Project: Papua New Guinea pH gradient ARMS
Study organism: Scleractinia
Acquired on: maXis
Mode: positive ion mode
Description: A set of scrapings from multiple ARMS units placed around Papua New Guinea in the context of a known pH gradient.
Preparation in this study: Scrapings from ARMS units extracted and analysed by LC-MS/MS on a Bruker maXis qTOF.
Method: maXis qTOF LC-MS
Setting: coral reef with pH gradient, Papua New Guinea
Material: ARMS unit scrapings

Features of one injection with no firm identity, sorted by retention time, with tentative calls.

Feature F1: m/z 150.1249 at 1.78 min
# major (>20%)
120.0793 [C8H10N+] 134.0950 [C9H12N+] 135.1047
# moderate (5-20%)
94.0662 [C6H8N+] 96.9954 134.9422 136.1095 150.1275 [C10H16N+ (precursor)]
# minor (<5%)
135.0394 135.9985
Best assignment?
Tentative composition C10H16N+.

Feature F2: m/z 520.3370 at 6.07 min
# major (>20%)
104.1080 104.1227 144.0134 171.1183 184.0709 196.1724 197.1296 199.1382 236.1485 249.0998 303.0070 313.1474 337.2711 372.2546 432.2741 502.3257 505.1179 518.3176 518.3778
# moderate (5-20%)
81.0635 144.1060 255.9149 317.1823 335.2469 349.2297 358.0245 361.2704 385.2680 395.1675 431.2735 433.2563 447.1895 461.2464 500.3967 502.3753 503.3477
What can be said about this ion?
Tentative composition C26H51NO7P+. This scan alone may not settle the call.

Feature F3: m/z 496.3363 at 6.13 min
# major (>20%)
184.0710 [C5H15NO4P+]
# moderate (5-20%)
94.0794 104.1033 105.1119 106.1099 118.0454 127.0413 168.0805 [C12H10N+] 176.9941 [C5H6O5P+] 181.0870 [C10H13O3+] 184.1017 185.0757 200.0659 [C5H15NO5P+] 212.1042 215.1439 [C15H19O+] 236.1470 237.1537 240.2355 258.1065 295.9292 300.2656 [C21H34N+] 307.2165 309.3865 309.7997 313.2712 [C19H37O3+] 314.2693 [C18H36NO3+] 314.2908 342.1690 [C13H29NO7P+] 387.3450 [C23H47O4+] 391.2719 404.3509 407.2804 408.2711 420.2357 494.3642
# minor (<5%)
238.9340
Which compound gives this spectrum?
Tentative composition C24H51NO7P+.
